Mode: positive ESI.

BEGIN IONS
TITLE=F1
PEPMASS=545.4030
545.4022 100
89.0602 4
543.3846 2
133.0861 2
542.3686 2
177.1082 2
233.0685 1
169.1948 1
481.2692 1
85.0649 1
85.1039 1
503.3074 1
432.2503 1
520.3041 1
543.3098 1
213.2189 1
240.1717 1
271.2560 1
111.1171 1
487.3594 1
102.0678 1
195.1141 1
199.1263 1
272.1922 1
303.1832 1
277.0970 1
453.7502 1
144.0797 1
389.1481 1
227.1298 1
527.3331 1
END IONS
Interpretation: Ion formula probably C30H57O8+. This scan alone may not settle the call. Eluted at 399 s.

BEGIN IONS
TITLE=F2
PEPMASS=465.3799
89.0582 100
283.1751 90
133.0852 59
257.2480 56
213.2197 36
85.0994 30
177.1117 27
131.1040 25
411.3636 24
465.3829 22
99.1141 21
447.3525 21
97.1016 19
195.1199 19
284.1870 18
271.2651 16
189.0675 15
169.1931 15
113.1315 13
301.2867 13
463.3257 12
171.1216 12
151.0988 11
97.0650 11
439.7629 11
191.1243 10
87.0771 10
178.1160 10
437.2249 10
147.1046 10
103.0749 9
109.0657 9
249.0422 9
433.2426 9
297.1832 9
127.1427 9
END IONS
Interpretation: The ion is C25H53O7+. This scan alone may not settle the call. Eluted at 403 s.

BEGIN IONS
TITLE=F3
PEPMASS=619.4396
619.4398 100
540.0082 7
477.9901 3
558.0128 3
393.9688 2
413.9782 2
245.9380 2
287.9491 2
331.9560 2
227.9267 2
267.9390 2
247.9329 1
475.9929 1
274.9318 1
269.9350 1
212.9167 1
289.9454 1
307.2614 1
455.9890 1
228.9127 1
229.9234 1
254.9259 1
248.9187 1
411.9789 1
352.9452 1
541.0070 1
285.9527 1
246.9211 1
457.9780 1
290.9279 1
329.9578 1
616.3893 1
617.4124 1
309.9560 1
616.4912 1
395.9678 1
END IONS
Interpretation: The ion is C31H64NaO10+. This ion alone may not settle the call. Eluted at 399 s.

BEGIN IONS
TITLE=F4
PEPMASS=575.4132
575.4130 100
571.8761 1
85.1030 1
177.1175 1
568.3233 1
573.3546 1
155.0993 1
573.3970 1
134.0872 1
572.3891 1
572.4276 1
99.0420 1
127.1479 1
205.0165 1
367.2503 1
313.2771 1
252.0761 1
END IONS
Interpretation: Ion formula probably C29H60NaO9+. This scan alone may not settle the call. Eluted at 398 s.

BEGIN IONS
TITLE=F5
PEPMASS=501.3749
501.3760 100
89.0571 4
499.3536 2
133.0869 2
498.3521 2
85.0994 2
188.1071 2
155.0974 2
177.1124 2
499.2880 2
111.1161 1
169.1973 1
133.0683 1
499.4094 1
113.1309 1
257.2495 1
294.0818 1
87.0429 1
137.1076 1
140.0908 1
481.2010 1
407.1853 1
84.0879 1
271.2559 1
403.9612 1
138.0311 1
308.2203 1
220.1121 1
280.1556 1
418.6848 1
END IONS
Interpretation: Ion formula probably C26H54NaO7+. This scan alone may not settle the call. Eluted at 400 s.

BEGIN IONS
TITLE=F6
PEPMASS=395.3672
395.3675 100 C29H47+ (precursor)
145.0997 11
159.1159 10 C12H15+
133.1006 7 C10H13+
147.1176 7 C11H15+
173.1315 6 C13H17+
95.0848 4 C7H11+
81.0690 4 C6H9+
255.2102 4 C19H27+
275.2712 3
161.1296 3
131.0847 3 C10H11+
301.2900 3
119.0853 3 C9H11+
111.1155 2
89.0589 2
125.1313 2 C9H17+
97.1014 2 C7H13+
85.0998 2
151.1498 2
121.0973 2
221.2255 2 C16H29+
201.1628 2 C15H21+
123.1132 2
157.1010 2 C12H13+
199.1458 2
105.0697 2 C8H9+
289.2948 2
160.1225 2
241.1956 2 C18H25+
137.1301 2
93.0681 2
107.0835 1
109.1020 1
83.0836 1
143.0865 1
END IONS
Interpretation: Ion formula probably C29H47+. Likely class: Steroids and steroid derivatives. Confidence 0.88. Eluted at 413 s.
Ranked candidates: Ikshusterol, CCC(CCC(C)C1CCC2C3C(O)C=C4CC(O)CCC4(C)C3CCC12C)C(C)C as [M+H-2H2O]+, p=19%; Stigmast-4-ene-3,6-diol, CCC(CCC(C)C1CCC2C3CC(O)C4=CC(O)CCC4(C)C3CCC12C)C(C)C as [M+H-2H2O]+, p=4%; CCC(CCC(C)C1CCC2C3C=CC4=CC=CCC4(C)C3CCC12C)C(C)C as [M+H]+, p=4%; none of these, p=73%

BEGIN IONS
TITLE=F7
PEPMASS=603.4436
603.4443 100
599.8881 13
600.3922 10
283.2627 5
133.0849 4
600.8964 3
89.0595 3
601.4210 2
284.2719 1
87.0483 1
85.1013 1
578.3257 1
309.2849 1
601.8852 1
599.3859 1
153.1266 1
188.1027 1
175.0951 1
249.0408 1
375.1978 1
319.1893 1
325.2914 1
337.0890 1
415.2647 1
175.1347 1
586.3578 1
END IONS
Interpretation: Low-mass fragments fit 89.0595 C4H9O2+, 85.1013 C6H13+. No confident formula. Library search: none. Eluted at 414 s.

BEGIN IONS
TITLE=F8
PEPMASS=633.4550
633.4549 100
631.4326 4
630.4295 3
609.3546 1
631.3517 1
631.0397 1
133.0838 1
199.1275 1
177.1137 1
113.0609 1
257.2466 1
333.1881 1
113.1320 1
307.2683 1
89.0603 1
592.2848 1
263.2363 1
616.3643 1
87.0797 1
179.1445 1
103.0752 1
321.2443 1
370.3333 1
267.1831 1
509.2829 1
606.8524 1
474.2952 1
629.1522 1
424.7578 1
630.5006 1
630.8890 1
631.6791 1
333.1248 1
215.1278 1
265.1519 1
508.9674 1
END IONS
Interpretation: Low-mass fragments fit 113.1320 C8H17+, 103.0752 C5H11O2+. No confident formula. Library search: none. Eluted at 397 s.

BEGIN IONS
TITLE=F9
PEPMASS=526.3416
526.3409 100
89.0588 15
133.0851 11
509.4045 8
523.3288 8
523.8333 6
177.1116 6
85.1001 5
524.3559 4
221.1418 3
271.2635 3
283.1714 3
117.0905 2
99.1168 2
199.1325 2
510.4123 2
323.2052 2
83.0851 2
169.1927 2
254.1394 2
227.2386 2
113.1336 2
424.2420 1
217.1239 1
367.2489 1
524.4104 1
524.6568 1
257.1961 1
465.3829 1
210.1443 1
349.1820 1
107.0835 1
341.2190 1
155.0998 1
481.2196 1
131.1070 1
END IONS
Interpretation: Low-mass fragments fit 131.1070 C7H15O2+, 99.1168 C7H15+, 83.0851 C6H11+. No confident formula. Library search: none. Eluted at 406 s.

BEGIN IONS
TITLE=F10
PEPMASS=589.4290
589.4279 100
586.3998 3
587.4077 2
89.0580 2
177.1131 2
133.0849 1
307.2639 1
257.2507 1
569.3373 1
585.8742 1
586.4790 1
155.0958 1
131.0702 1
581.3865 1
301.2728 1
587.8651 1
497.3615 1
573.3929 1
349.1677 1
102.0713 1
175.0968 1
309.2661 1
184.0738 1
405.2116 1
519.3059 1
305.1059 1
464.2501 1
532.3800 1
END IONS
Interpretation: Ion formula probably C30H62NaO9+. This scan alone may not settle the call. Eluted at 398 s.

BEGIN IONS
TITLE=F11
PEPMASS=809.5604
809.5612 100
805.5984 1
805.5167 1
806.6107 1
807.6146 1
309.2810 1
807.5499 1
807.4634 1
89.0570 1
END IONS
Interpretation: Ion formula probably C40H82NaO14+. This ion alone may not settle the call. Eluted at 413 s.

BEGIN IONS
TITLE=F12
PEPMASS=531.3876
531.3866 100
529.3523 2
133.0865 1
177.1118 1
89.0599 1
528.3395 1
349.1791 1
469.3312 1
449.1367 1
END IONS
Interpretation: The ion is C27H56NaO8+. This ion alone may not settle the call. Eluted at 400 s.

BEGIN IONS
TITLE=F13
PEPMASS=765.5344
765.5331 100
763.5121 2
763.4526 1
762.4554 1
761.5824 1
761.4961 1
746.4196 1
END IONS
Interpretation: Ion formula probably C38H78NaO13+. This ion alone may not settle the call. Eluted at 408 s.

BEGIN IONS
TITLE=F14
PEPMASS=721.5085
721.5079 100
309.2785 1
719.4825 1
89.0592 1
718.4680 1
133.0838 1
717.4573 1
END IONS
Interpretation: Ion formula probably C36H74NaO12+. This ion alone may not settle the call. Eluted at 415 s.

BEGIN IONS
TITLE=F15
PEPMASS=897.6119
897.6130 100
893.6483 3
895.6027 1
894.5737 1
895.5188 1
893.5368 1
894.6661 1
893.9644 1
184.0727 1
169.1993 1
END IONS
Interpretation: Ion formula probably C44H90NaO16+. This ion alone may not settle the call. Eluted at 408 s.
